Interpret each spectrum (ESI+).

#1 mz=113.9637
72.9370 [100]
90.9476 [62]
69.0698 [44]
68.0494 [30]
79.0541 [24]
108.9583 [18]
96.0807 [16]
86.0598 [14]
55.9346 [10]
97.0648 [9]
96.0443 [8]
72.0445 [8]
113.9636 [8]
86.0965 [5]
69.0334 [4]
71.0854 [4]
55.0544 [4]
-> Reads as iron adduct ion (FeC2H4NO+). tR 171 s.

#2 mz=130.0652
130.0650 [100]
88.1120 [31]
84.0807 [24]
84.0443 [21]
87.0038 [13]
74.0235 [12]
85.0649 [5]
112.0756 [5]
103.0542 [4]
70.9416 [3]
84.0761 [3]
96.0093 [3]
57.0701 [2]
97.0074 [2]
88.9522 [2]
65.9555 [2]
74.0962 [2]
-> Precursor loses HCN to 103.0542. Best ion formula, uncertain: C9H8N+. The call may need more than this one scan. tR 175 s.

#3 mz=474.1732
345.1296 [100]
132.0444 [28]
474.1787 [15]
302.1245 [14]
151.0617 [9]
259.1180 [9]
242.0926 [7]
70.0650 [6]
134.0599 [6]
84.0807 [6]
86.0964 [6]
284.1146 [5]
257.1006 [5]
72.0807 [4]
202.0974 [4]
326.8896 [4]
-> Fragments: 345.1296 C15H17N6O4+, 302.1245 C14H16N5O3+, 132.0444 C8H6NO+. Likely Folinic acid, Nc1nc(=O)c2c([nH]1)NCC(CNc1ccc(C(=O)NC(CCC(=O)O)C(=O)O)cc1)N2C=O (C20H23N7O7, [M+H]+). tR 178 s.
Possible structures for C20H23N7O7 [M+H]+ (probability): Folinic acid, Nc1nc(=O)c2c([nH]1)NCC(CNc1ccc(C(=O)NC(CCC(=O)O)C(=O)O)cc1)N2C=O (0.71); other (0.29)

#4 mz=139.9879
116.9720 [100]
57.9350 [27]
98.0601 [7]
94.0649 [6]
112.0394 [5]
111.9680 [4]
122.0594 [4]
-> Likely inorganic or metal-containing ion. This scan alone may not settle the call. tR 177 s.

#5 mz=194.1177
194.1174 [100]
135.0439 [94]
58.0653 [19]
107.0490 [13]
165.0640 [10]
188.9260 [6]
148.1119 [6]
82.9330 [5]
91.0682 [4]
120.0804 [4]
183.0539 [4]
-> Precursor loses C3H9N to 135.0439. [M]+ of C11H16NO2; best candidate, uncertain: (4-carboxyphenyl)methyl-trimethylazanium, C[N+](C)(C)Cc1ccc(C(=O)O)cc1. tR 174 s.
Possible structures for C11H16NO2 [M]+ (probability): (4-carboxyphenyl)methyl-trimethylazanium, C[N+](C)(C)Cc1ccc(C(=O)O)cc1 (0.55); (3-carboxyphenyl)methyl-trimethylazanium, C[N+](C)(C)Cc1cccc(C(=O)O)c1 (0.06); other (0.39)

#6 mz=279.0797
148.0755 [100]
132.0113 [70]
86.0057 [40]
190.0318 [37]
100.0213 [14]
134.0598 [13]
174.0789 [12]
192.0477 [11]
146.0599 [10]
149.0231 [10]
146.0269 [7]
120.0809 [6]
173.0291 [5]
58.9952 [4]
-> Peaks explained: 148.0755 C9H10NO+, 132.0113 C4H6NO2S+. Likely O=C(O)C1CSC(Cc2c[nH]c3ccc(O)cc23)N1 (C13H14N2O3S, [M+H]+). Class: Carboxylic acids and derivatives. tR 182 s.
Possible structures for C13H14N2O3S [M+H]+ (probability): O=C(O)C1CSC(Cc2c[nH]c3ccc(O)cc23)N1 (0.71); other (0.29)

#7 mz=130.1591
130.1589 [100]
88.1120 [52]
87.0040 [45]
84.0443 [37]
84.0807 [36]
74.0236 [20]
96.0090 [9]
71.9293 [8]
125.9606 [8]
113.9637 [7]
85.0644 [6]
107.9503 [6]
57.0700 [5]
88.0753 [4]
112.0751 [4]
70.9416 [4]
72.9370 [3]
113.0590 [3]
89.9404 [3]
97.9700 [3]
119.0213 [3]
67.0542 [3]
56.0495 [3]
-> Precursor loses C3H6 to 88.1120. Assigned ions: 88.1120 C5H14N+, 57.0700 C4H9+. Best ion formula, uncertain: C8H20N+. tR 175 s.

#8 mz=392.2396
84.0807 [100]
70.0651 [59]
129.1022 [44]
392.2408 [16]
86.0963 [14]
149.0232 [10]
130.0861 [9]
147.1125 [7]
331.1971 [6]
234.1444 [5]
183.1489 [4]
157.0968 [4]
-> C17H35N4O4S+; most likely C17H34N4O4S as [M+H]+. No structure assigned. The selected precursor is its M+1 isotope peak. tR 179 s.

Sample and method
Organism or sample type: Mus musculus
Mass spectrometer: Q Exactive
Preparation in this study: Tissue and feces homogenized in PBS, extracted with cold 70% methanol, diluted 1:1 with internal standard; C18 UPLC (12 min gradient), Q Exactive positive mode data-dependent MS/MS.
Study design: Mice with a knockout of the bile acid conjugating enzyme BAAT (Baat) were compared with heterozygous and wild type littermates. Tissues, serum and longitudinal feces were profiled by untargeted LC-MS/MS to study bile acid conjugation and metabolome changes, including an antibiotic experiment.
Material: ileum
Extract: 70% methanol
Dataset: BAAT knockout mouse metabolome
Repository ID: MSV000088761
